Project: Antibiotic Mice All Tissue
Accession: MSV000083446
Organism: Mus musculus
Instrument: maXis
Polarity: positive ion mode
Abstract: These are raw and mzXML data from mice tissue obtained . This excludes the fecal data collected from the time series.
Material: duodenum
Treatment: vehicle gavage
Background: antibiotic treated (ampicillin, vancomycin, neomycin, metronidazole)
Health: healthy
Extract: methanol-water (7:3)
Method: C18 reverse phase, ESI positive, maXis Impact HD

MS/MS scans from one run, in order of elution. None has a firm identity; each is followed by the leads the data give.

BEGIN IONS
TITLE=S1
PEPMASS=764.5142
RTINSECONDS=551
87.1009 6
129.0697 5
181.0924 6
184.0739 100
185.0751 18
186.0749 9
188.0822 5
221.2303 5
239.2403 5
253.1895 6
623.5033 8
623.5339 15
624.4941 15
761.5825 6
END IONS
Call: Ion formula probably C41H76NNaO8P+. This spectrum alone may not be enough to confirm it.

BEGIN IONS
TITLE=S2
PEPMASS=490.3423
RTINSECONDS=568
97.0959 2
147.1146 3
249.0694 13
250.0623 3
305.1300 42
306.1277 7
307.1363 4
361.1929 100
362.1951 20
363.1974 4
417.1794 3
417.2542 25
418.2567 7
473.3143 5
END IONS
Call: Ion formula probably C29H49NO3P+.
Ranked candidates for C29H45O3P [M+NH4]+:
CC(C)(C)c1ccc(OP(C)(=O)Oc2ccc(C(C)(C)C)cc2C(C)(C)C)c(C(C)(C)C)c1 0.24
bis(2,4-ditert-butylphenyl) methyl phosphite, COP(Oc1ccc(C(C)(C)C)cc1C(C)(C)C)Oc1ccc(C(C)(C)C)cc1C(C)(C)C 0.07
none of these 0.69

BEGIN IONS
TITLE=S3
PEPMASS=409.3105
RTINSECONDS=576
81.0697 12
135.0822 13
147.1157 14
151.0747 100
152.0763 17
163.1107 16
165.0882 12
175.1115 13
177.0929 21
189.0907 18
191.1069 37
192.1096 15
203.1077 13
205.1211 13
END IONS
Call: Ion formula probably C28H41O2+.
Ranked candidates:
13'-Hydroxy-gamma-tocotrienol, CC(=CCCC(C)=CCCC(C)=CCCC1(C)CCc2cc(O)c(C)c(C)c2O1)CO as [M+H-H2O]+ 0.10
CC(C)=CCCC(C)=CCCC(C)=CCCC(C)=CCC1=CC(=O)C(C)=C(C)C1=O as [M+H]+ 0.03
none of these 0.87

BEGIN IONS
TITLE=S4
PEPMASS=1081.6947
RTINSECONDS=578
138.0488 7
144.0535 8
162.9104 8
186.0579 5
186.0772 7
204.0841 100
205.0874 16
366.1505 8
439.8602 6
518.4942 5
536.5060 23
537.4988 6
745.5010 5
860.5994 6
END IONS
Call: Ion formula probably C54H101N2O19+. A better scan would help confirm this. Much of the strong signal is not assigned to this ion.

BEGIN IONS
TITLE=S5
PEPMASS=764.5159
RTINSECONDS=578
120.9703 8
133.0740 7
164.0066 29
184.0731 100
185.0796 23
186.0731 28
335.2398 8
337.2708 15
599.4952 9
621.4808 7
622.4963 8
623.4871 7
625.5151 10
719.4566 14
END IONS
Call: Fragment formulas: 625.5151 C41H69O4+, 622.4963 C37H69NO4P+, 337.2708 C21H37O3+, 185.0796 C9H13O4+, 184.0731 C5H15NO4P+. Ion formula probably C43H75NO8P+.

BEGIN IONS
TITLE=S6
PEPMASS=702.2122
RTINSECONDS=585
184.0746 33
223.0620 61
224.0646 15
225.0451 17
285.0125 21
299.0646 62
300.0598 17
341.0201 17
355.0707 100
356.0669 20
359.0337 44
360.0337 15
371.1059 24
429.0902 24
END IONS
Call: Reads as siloxane background ion.

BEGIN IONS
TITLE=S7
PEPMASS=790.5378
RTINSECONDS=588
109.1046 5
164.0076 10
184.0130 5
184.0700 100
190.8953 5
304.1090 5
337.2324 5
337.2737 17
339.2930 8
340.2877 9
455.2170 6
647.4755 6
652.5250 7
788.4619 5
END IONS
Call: Assigned ions: 647.4755 C39H68O5P+, 455.2170 C23H36O7P+, 337.2737 C21H37O3+. Ion formula C45H77NO8P+; adduct and structure open.

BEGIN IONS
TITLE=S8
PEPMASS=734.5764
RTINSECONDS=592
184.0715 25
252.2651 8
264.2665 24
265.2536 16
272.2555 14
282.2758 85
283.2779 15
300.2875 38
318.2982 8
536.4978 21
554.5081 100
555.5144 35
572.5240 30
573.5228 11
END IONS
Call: Ion formula C40H80NO10+; adduct and structure open.

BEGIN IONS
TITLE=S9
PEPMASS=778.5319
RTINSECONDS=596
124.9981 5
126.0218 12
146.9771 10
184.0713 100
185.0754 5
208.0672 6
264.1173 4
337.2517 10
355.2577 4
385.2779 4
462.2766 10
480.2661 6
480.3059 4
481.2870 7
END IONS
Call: Probably PC 36:6, C44H76NO8P, as [M+H]+.

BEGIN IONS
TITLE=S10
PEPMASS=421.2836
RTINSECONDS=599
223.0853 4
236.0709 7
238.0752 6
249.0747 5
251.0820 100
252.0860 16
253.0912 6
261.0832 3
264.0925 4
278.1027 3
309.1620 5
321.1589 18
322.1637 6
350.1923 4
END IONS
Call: Likely formula C27H36N2O2 ([M+H]+, ion C27H37N2O2+). A better scan would help confirm this.
Ranked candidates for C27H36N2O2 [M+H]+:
1-(2-ethylhexylamino)-4-(pentylamino)anthracene-9,10-dione, CCCCCNc1ccc(NCC(CC)CCCC)c2c1C(=O)c1ccccc1C2=O 0.09
CCCCCCCCNc1ccc(NCCCCC)c2c1C(=O)c1ccccc1C2=O (in silico) 0.07
none of these 0.84

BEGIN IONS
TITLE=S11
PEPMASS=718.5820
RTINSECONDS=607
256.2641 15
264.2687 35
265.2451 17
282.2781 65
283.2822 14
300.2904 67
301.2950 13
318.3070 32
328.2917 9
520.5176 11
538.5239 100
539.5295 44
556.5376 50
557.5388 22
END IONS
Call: Ion formula C40H80NO9+; adduct and structure open. Class: Fatty Acyls.

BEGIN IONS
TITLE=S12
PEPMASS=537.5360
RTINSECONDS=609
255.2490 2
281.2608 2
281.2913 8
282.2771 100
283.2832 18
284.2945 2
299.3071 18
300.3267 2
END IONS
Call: [M+H]+ of C34H68N2O2; a weak lead is N-[2-(hexadecanoylamino)ethyl]hexadecanamide, CCCCCCCCCCCCCCCC(=O)NCCNC(=O)CCCCCCCCCCCCCCC or something close to it. Class: Fatty Acyls. A better scan would help confirm this.
Ranked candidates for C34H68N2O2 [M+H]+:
N-[2-(hexadecanoylamino)ethyl]hexadecanamide, CCCCCCCCCCCCCCCC(=O)NCCNC(=O)CCCCCCCCCCCCCCC 0.59
none of these 0.41

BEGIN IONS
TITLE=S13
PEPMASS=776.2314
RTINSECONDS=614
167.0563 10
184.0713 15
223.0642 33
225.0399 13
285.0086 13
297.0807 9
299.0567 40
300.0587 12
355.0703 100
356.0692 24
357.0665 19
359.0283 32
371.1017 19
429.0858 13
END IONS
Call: Reads as siloxane background ion.

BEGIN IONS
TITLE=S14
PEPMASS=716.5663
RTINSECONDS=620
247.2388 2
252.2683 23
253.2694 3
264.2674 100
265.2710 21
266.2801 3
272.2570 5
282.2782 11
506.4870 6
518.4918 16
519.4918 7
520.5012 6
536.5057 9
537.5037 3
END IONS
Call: Main product ions: 518.4918 C34H64NO2+, 264.2674 C18H34N+, 252.2683 C17H34N+. Probably HexCer 34:1;O3, C40H77NO9, as [M+H]+.

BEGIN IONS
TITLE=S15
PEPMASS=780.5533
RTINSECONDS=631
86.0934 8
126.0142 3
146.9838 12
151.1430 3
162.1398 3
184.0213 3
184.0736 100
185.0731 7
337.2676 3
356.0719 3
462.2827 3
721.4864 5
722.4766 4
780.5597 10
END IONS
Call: Likely formula C44H78NO8P ([M+H]+, ion C44H79NO8P+). Class: Glycerophospholipids. A better scan would help confirm this.

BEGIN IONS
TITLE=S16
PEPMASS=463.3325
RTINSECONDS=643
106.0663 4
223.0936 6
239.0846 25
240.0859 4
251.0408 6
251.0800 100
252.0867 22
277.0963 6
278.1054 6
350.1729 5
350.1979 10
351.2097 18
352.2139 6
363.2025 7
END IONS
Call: [M+H]+ of C30H42N2O2; a weak lead is 1,4-bis(octylamino)anthracene-9,10-dione, CCCCCCCCNc1ccc(NCCCCCCCC)c2c1C(=O)c1ccccc1C2=O or something close to it. Class: Anthracenes. A better scan would help confirm this.
Ranked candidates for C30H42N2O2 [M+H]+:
1,4-bis(octylamino)anthracene-9,10-dione, CCCCCCCCNc1ccc(NCCCCCCCC)c2c1C(=O)c1ccccc1C2=O 0.21
1,4-bis(2-ethylhexylamino)anthracene-9,10-dione, CCCCC(CC)CNc1ccc(NCC(CC)CCCC)c2c1C(=O)c1ccccc1C2=O 0.21
none of these 0.58

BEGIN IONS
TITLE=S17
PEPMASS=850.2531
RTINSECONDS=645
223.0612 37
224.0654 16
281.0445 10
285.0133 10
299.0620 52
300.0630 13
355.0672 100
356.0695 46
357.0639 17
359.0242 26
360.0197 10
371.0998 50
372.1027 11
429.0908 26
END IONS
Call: Reads as siloxane background ion.

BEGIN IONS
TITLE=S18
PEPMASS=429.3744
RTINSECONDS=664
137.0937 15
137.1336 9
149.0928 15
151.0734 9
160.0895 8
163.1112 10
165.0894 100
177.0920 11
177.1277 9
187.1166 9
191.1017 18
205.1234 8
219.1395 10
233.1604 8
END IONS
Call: Ion formula C29H49O2+; adduct and structure open. A better scan would help confirm this.

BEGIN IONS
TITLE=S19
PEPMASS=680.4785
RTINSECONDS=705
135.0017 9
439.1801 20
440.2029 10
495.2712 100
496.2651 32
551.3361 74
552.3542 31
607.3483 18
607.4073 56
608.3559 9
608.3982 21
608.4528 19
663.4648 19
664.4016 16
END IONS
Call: Ion formula probably C42H67NO4P+. A better scan would help confirm this. Much of the strong signal is not assigned to this ion.

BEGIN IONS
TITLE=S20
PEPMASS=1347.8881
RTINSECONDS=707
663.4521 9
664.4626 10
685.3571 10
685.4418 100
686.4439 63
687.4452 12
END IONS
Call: Ion formula probably C84H126NaO8P2+. Another ion of the same compound would help confirm this. Much of the strong signal is not assigned to this ion.

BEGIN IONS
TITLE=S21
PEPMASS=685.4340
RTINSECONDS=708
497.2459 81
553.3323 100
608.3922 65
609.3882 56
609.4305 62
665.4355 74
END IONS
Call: Ion formula probably C42H63NaO4P+. Another ion of the same compound would help confirm this.

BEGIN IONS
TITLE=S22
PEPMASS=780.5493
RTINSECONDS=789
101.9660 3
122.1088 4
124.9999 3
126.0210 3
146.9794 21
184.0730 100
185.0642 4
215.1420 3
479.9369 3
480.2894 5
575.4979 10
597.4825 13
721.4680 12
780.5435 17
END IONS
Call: Ion formula probably C42H80NNaO8P+. Class: Glycerophospholipids.

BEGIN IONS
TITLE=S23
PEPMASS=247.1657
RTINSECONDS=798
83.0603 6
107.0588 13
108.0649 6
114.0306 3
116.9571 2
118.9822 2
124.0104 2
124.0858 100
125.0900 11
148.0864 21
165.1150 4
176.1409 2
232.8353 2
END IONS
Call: Ion formula probably C12H19N6+. A better scan would help confirm this.
